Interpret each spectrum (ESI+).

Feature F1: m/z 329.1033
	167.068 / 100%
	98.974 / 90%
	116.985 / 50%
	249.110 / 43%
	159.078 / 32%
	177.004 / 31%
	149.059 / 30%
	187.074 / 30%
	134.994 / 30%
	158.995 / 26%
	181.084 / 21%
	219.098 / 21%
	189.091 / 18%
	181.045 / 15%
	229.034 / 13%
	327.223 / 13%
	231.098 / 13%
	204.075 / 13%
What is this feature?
Likely calcium adduct ion: CaC18H20NONa+. Estimated probability 0.55. Retention 3.1 min.

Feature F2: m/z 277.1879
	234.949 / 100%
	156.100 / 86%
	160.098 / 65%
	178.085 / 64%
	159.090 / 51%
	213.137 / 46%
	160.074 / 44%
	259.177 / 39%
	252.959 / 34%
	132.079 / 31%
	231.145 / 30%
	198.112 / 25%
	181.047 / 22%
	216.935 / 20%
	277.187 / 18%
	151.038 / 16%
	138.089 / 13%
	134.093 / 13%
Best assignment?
Precursor loses H2O to 259.177, C2H6O to 231.145. Retention 3.3 min.

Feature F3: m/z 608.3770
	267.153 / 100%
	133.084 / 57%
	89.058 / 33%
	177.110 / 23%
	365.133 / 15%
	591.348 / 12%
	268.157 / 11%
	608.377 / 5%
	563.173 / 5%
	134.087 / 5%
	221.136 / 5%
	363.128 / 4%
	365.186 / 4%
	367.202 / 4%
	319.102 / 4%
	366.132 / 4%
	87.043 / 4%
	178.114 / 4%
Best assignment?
The ion is C26H58NO14+. Some main peaks are unassigned, so the spectrum may be mixed. Retention 3.4 min.

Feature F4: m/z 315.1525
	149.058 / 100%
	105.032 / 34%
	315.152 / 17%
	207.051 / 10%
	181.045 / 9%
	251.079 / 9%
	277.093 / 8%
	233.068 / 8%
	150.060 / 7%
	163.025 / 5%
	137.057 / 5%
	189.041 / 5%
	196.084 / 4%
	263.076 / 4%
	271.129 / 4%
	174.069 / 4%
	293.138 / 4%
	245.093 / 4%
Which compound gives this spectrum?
Best ion formula, uncertain: C17H24NaO4+. Estimated probability 0.50. Retention 3.4 min.
Possible structures for C17H24O4 [M+Na]+ (probability): 2-octanoyloxyethyl benzoate, CCCCCCCC(=O)OCCOC(=O)c1ccccc1: 0.19 | 2-(2-ethylhexanoyloxy)ethyl benzoate, CCCCC(CC)C(=O)OCCOC(=O)c1ccccc1: 0.06 | something else: 0.75
Fragment ions: m/z 149.058 C7H10NaO2+ (loss of C10H14O2) | m/z 137.057 C6H10NaO2+ (loss of C11H14O2)

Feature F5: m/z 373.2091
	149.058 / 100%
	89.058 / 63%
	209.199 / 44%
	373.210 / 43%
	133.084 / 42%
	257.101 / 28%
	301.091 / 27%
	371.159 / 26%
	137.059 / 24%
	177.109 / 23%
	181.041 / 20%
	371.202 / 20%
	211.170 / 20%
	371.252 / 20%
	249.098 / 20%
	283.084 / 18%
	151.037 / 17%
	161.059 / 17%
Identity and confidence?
Low-mass fragments fit 89.058 C4H9O2+. Retention 3.6 min.

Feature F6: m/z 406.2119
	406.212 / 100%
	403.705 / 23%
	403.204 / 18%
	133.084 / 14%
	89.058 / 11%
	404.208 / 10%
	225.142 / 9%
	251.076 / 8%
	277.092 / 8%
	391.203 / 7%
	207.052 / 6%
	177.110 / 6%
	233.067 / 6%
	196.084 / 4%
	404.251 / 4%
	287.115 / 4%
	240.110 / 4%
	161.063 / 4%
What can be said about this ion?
Best ion formula, uncertain: C18H32NO9+. A better scan would help confirm this. Retention 3.6 min.

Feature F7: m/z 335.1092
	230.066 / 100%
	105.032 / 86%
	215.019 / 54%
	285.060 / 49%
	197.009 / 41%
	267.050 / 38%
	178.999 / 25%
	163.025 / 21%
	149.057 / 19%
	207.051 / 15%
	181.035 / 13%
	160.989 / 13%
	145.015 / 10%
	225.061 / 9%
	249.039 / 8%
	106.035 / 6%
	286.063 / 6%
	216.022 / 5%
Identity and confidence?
Likely metal adduct ion. Estimated probability 0.52. Retention 3.7 min.

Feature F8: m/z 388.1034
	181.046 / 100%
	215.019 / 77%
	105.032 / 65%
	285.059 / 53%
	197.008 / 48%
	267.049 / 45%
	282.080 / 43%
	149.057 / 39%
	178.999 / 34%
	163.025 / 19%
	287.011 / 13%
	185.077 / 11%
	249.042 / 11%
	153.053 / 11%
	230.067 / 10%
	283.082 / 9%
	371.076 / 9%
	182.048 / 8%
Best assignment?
No annotation. Retention 3.7 min.

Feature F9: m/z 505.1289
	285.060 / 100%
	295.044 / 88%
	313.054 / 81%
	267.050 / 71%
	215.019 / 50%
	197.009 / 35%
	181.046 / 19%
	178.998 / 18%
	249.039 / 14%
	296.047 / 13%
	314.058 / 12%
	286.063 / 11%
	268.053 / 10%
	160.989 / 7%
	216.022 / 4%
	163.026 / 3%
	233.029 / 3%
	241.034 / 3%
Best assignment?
Formula candidates: C19H25N2O14+ 0.31; C23H25N2O9S+ 0.21. Retention 3.7 min.

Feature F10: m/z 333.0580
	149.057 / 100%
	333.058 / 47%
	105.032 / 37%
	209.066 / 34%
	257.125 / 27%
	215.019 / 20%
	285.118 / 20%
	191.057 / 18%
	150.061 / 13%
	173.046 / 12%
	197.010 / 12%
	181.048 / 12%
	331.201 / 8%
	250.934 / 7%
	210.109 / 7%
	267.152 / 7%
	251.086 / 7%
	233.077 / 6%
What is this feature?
Formula candidates: C11H13N2O10+ 0.17; C12H17N2O5S2+ 0.08. Retention 3.9 min.

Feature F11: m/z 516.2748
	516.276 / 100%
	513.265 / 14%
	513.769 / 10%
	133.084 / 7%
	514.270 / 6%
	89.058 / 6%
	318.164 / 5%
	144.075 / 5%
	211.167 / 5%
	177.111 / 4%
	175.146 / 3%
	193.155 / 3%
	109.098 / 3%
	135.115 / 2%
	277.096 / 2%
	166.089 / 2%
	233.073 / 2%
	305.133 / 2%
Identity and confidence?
Best ion formula, uncertain: C24H42N3O7S+. This ion alone may not settle the call. Estimated probability 0.59. Retention 3.9 min.
Fragment ions: m/z 516.276 C24H42N3O7S+ precursor | m/z 318.164 C13H24N3O6+ (loss of C11H18OS) | m/z 305.133 C12H21N2O7+ | m/z 277.096 C17H13N2O2+ | m/z 193.155 C8H21N2O3+ | m/z 175.146 C8H19N2O2+ | m/z 166.089 C6H16NO2S+ | m/z 144.075 C5H10N3O2+

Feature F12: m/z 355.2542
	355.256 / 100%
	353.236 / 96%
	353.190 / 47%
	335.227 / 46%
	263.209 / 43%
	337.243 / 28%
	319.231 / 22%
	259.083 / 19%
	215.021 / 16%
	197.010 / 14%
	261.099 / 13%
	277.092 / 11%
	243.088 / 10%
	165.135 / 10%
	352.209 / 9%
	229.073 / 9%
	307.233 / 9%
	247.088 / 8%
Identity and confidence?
Precursor loses H2O to 337.243, 2 H2O to 319.231. Retention 4.0 min.

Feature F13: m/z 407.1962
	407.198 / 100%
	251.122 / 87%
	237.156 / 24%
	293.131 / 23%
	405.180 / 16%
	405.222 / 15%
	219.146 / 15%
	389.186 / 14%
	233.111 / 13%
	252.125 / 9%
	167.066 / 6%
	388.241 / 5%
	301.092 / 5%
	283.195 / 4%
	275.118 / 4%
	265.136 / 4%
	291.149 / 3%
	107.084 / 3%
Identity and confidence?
Precursor loses H2O to 389.186. Formula candidates: C21H28FN2O5+ 0.37. Retention 4.1 min.

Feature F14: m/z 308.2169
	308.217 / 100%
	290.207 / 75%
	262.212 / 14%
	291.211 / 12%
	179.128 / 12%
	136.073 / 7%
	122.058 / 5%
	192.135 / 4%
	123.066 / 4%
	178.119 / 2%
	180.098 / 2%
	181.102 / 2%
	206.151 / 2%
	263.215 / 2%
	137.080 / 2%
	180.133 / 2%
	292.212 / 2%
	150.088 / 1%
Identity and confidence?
Precursor loses H2O to 290.207, CH2O2 to 262.212. Retention 4.2 min.

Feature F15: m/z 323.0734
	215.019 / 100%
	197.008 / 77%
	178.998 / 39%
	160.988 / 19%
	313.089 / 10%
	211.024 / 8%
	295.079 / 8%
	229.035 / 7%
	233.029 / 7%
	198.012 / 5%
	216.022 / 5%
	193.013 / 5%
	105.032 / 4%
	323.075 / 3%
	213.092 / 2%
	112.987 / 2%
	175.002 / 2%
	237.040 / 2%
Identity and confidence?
Formula candidates: C9H16N4O7P+ 0.16. Retention 4.5 min.

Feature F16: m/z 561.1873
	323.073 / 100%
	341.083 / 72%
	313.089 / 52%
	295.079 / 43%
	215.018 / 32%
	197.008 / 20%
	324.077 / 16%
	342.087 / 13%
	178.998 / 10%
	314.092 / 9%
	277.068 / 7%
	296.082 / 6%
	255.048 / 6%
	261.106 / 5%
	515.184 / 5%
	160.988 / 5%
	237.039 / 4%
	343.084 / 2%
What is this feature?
Formula candidates: C30H29N2O9+ 0.29. Retention 4.6 min.

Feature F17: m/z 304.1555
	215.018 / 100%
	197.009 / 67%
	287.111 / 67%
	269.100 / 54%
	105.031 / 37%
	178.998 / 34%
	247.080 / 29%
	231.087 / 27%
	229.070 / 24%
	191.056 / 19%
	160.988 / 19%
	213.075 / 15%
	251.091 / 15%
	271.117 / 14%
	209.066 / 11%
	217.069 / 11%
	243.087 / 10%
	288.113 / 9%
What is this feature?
Likely calcium adduct ion: CaC16H26NO2+. Estimated probability 0.56. Retention 4.6 min.

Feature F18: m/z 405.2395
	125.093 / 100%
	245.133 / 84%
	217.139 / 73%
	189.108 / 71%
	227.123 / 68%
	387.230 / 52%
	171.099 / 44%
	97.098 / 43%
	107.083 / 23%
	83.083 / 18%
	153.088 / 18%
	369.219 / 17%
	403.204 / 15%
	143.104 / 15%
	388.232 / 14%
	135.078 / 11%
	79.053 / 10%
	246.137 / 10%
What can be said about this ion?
Precursor loses H2O to 387.230, 2 H2O to 369.219. Retention 4.7 min.

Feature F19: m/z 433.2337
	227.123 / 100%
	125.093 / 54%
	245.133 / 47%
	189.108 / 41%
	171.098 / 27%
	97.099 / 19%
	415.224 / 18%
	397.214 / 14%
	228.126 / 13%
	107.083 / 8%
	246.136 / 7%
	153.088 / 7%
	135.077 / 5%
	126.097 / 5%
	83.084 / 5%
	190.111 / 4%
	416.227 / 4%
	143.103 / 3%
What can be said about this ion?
Precursor loses H2O to 415.224, 2 H2O to 397.214. Retention 4.9 min.

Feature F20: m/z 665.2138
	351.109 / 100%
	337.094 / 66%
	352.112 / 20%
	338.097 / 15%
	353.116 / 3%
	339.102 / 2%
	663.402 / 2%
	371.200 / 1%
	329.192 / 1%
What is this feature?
Formula candidates: C31H37O16+ 0.09. Retention 6.3 min.

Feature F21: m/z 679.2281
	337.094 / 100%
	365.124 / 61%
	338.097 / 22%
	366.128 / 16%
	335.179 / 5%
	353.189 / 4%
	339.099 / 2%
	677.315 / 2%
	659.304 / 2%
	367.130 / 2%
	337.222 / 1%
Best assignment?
Formula candidates: C32H39O16+ 0.26. Retention 6.5 min.

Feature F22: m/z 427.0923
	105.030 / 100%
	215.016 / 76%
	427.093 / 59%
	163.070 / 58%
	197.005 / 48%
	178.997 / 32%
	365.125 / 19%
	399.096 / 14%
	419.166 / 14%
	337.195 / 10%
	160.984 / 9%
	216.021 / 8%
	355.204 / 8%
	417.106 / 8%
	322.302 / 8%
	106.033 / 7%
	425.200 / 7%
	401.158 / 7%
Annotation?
Precursor loses CO to 399.096. Formula candidates: C16H19N4O8S+ 0.17. Retention 6.6 min.

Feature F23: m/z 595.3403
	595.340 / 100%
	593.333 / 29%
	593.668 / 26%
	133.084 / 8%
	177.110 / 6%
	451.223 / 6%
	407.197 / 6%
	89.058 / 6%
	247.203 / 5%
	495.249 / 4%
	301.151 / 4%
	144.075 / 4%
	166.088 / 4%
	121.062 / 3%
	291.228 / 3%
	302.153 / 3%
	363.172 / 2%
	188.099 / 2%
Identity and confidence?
Best ion formula, uncertain: C33H45N4O6+. What was isolated is the M+2 isotope of that ion. Estimated probability 0.65. Retention 6.8 min.

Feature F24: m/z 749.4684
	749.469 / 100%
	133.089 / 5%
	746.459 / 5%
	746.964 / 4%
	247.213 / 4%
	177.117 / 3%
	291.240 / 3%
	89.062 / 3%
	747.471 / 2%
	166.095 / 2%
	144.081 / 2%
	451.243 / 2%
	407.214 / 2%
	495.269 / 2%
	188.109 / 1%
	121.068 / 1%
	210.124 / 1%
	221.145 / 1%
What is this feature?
Low-mass fragments fit 89.062 C4H9O2+. Retention 6.9 min.

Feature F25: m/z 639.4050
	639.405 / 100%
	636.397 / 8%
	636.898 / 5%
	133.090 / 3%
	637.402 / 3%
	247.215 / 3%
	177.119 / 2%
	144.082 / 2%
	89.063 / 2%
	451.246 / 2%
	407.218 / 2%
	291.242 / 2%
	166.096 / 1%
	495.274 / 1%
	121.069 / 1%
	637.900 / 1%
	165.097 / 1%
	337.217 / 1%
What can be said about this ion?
Best ion formula, uncertain: C33H60NaO10+. This ion alone may not settle the call. Retention 6.9 min.

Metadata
Organism: Homo sapiens
MS platform: impact
Preparation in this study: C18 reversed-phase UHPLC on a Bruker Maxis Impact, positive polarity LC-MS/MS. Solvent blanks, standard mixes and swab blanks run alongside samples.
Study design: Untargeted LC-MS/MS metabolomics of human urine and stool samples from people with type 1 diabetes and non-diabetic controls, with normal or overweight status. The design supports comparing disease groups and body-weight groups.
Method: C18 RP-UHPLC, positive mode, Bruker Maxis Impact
Material: Urine
Dataset: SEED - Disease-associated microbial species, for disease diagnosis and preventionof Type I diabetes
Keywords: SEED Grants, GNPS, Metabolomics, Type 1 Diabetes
